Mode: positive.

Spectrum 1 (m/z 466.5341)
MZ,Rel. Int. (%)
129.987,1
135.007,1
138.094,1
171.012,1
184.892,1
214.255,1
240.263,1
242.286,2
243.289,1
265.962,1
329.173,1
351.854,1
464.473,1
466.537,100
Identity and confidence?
Ion formula probably C32H68N+. This scan alone may not settle the call. Retention time: 13.9 min.

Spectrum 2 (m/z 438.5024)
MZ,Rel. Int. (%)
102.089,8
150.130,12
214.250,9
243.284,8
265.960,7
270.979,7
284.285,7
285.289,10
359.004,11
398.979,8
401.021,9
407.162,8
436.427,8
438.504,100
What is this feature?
Ion formula probably C30H64N+. This scan alone may not settle the call. Retention time: 14.3 min.

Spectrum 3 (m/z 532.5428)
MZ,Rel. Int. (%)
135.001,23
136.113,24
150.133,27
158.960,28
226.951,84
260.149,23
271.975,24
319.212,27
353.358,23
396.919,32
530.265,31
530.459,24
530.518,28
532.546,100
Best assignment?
Ion formula probably C34H71NNaO+. This ion alone may not settle the call. Much of the strong signal is not assigned to this ion. Retention time: 14.3 min.

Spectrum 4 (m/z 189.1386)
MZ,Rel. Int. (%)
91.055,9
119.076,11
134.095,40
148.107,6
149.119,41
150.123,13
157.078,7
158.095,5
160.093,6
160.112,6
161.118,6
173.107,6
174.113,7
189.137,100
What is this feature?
Ion formula C12H17N2+; adduct and structure open. This scan alone may not settle the call. Estimated probability 0.97. Retention time: 14.4 min.
Fragment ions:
  91.055 C7H7+ (C5H10N2 lost)
  134.095 C9H12N+ (C3H5N lost)
  158.095 C11H12N+ (CH5N lost)
  160.112 C11H14N+ (CH3N lost)
  173.107 C11H13N2+ (CH4 lost)
  189.137 precursor

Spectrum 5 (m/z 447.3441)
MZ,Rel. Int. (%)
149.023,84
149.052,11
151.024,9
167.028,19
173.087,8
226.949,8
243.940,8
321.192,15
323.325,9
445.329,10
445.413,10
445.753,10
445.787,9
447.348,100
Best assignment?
Ion formula C28H47O4+; adduct and structure open. This scan alone may not settle the call. Retention time: 14.1 min.

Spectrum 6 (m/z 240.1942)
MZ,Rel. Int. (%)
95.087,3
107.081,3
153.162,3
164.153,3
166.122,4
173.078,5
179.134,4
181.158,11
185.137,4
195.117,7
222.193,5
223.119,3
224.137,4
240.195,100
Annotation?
Ion formula probably C14H26NO2+. This scan alone may not settle the call. Retention time: 14.4 min.

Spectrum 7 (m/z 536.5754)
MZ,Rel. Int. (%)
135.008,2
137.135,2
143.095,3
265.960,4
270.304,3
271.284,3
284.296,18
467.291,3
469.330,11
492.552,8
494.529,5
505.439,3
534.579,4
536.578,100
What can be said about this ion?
Ion formula probably C36H74NO+. This scan alone may not settle the call. Retention time: 14.2 min.

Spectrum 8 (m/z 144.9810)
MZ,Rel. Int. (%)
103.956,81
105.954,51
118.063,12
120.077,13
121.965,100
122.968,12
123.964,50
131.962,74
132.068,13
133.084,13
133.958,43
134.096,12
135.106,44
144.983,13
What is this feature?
Reads as inorganic or metal-containing ion. Estimated probability 0.80. Retention time: 14.1 min.

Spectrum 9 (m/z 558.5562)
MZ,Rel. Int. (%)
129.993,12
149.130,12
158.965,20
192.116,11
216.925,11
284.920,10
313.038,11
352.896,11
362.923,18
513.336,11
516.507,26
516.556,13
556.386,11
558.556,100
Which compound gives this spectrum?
Ion formula probably C36H73NNaO+. This ion alone may not settle the call. Retention time: 14.2 min.

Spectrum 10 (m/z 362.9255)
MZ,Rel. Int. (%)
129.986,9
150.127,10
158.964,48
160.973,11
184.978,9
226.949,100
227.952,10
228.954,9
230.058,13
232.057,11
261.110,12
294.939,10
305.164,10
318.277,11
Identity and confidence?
Reads as inorganic or metal-containing ion. This scan alone may not settle the call. Estimated probability 0.72. Retention time: 14.4 min.

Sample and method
Source given for the study: mixed oral bacterial isolates
Mass spectrometer: maXis
Material: biofilm extract
Project: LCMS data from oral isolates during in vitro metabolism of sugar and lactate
Tags: oral bacteria
